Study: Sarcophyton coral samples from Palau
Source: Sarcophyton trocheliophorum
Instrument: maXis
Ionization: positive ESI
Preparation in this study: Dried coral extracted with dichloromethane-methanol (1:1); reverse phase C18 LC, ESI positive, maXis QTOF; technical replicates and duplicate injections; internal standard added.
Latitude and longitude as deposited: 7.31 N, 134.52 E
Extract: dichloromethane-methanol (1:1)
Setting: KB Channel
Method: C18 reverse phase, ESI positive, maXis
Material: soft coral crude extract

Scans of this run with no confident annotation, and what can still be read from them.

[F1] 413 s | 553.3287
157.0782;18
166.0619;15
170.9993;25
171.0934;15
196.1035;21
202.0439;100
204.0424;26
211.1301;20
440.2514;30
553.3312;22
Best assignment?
Formula: undetermined. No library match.

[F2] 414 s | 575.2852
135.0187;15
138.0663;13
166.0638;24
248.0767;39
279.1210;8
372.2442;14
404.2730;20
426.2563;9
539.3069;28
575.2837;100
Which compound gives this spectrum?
Mass differences fit HCl to 539.3069. Low-mass fragments fit 138.0663 C6H8N3O+. Formula: undetermined. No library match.

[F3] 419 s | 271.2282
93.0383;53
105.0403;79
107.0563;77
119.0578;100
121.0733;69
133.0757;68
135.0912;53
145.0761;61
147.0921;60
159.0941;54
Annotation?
Formula: undetermined. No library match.

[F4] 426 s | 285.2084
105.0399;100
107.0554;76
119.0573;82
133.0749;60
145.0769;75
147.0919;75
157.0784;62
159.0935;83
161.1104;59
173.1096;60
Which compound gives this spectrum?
Low-mass fragments fit 147.0919 C9H11N2+. Formula: undetermined. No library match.

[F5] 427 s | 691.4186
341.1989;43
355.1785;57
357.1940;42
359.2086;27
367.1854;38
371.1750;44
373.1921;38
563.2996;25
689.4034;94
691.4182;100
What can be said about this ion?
Formula: undetermined. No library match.

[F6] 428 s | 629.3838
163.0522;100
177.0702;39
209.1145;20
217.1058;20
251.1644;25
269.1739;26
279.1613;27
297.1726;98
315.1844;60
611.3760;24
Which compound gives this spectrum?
Formula: undetermined. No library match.

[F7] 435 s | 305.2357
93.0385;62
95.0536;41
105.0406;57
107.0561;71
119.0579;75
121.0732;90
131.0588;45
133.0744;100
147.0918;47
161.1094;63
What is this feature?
Formula: undetermined. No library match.

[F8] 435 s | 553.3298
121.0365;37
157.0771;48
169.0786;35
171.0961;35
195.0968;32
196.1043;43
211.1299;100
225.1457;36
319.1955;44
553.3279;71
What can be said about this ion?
Formula: undetermined. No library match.

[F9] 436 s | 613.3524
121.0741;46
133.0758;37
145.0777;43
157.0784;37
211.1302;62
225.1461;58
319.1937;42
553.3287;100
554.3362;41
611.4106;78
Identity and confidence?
Mass differences fit C2H4O2 to 553.3287. Low-mass fragments fit 133.0758 C8H9N2+. Formula: undetermined. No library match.

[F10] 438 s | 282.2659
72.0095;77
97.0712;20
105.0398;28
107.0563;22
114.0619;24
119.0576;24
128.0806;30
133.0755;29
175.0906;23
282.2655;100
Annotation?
Formula: undetermined. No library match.

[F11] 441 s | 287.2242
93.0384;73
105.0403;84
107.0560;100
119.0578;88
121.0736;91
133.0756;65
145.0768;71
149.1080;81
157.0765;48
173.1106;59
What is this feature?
Low-mass fragments fit 133.0756 C8H9N2+. Formula: undetermined. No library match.

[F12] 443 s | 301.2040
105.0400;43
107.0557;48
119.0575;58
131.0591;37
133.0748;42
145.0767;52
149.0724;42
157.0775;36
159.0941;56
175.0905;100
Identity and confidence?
Formula: undetermined. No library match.

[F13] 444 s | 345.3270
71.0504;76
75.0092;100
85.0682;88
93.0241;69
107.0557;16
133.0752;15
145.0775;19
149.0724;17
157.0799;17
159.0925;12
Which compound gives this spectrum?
Formula: undetermined. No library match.

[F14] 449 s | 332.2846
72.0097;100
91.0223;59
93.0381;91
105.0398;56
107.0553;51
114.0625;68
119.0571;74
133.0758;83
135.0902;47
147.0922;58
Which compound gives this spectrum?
Formula: undetermined. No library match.

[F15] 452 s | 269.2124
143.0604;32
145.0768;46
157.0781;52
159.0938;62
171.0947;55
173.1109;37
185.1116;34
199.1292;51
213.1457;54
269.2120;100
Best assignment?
Formula: undetermined. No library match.

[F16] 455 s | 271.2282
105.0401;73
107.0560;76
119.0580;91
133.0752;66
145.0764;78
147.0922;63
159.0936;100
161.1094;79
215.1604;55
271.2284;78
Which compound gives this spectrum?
Formula: undetermined. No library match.

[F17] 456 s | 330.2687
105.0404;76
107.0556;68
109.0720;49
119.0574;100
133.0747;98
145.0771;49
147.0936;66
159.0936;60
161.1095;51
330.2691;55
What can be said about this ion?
Formula: undetermined. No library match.

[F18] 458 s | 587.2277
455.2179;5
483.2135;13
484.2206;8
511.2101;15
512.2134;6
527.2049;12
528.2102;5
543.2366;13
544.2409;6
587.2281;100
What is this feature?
Mass differences fit CO2 to 543.2366, C2H4O2 to 527.2049. Formula: undetermined. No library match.

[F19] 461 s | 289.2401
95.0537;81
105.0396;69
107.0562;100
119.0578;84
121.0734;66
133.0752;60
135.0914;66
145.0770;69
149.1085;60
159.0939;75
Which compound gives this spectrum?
Low-mass fragments fit 135.0914 C8H11N2+. Formula: undetermined. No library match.

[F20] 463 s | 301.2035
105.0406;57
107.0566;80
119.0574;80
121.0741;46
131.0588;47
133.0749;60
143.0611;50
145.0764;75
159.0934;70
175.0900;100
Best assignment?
Formula: undetermined. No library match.

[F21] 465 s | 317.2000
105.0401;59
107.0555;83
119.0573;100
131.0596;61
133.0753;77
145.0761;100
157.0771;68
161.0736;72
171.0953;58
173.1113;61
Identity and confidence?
Formula: undetermined. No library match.

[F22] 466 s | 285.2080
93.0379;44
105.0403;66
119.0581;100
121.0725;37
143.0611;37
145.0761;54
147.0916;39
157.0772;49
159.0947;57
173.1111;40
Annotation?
Low-mass fragments fit 147.0916 C9H11N2+. Formula: undetermined. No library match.

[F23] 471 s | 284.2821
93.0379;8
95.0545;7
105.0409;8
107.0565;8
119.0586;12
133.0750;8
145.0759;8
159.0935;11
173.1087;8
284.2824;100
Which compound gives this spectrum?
Formula: undetermined. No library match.

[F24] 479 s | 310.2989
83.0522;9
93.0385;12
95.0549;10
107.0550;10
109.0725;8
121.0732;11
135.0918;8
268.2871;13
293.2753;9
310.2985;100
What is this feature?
Mass differences fit C2H2O to 268.2871. Formula: undetermined. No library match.

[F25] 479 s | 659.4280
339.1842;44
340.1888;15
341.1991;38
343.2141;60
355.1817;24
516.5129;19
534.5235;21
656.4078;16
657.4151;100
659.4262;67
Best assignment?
Best ion formula, uncertain: C40H60NaO6+. This scan alone may not settle the call.

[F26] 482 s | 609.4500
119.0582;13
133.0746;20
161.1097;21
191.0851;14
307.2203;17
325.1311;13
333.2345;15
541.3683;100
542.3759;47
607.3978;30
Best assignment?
Formula: undetermined. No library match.

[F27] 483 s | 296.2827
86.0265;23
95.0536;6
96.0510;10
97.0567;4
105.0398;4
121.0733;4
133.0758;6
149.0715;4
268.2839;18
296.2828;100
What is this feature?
Formula: undetermined. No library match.

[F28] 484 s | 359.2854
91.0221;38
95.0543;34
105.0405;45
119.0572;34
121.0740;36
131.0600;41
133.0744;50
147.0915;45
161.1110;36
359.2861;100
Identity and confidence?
Low-mass fragments fit 147.0915 C9H11N2+, 131.0600 C8H7N2+. Formula: undetermined. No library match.

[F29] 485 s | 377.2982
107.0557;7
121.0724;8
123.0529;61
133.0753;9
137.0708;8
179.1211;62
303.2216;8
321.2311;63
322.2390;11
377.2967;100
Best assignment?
Low-mass fragments fit 137.0708 C7H9N2O+. Formula: undetermined. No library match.

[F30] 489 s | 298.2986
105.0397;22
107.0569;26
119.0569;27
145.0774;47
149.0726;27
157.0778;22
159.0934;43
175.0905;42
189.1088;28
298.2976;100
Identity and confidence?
Formula: undetermined. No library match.
